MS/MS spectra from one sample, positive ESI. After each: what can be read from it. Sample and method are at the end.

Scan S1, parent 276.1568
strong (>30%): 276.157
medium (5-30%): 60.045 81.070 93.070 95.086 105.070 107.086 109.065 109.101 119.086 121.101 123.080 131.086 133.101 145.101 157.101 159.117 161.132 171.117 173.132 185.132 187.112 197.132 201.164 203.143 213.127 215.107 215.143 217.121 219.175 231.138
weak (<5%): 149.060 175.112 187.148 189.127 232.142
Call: Ion formula C14H23NNaO3+; adduct and structure open. This ion alone may not settle the call. Estimated probability 0.97. Elutes at 3.9 min.
Peaks: m/z 60.045 C2H6NO+; m/z 81.070 C6H9+; m/z 93.070 C7H9+; m/z 95.086 C7H11+; m/z 105.070 C8H9+; m/z 107.086 C8H11+; m/z 109.065 C7H9O+; m/z 109.101 C8H13+; m/z 119.086 C9H11+; m/z 123.080 C8H11O+; m/z 149.060 C9H9O2+; m/z 157.101 C12H13+; m/z 161.132 C12H17+; m/z 171.117 C13H15+; m/z 173.132 C13H17+; m/z 175.112 C12H15O+; m/z 185.132 C14H17+ (loss of H6NNaO3); m/z 187.112 C13H15O+ (loss of CH8NNaO2); m/z 187.148 C14H19+ (loss of H4NNaO3); m/z 189.127 C13H17O+ (loss of CH6NNaO2); m/z 203.143 C14H19O+ (loss of H4NNaO2); m/z 276.157 precursor

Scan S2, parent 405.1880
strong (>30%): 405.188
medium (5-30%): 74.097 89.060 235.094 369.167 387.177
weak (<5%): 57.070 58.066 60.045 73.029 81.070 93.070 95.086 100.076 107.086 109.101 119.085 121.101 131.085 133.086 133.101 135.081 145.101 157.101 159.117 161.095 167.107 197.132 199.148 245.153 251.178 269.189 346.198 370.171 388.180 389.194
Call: Ion formula probably C20H30NaO7+. Elutes at 3.9 min.

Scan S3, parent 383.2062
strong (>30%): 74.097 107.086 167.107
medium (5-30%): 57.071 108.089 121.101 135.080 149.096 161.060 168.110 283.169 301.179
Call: Ion formula probably C20H31O7+. This ion alone may not settle the call. Estimated probability 0.85. Elutes at 3.9 min.
Peaks: m/z 57.071 C4H9+; m/z 107.086 C8H11+; m/z 135.080 C9H11O+; m/z 149.096 C10H13O+; m/z 161.060 C10H9O2+; m/z 167.107 C10H15O2+; m/z 283.169 C19H23O2+

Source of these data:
Source given for the study: environmental samples
Acquired on: Q Exactive HF
Preparation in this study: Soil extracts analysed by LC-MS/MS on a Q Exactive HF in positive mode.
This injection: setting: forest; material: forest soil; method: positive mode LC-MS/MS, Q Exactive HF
Data set: Tuebingen Forest Soil Meta-Metabolome
Repository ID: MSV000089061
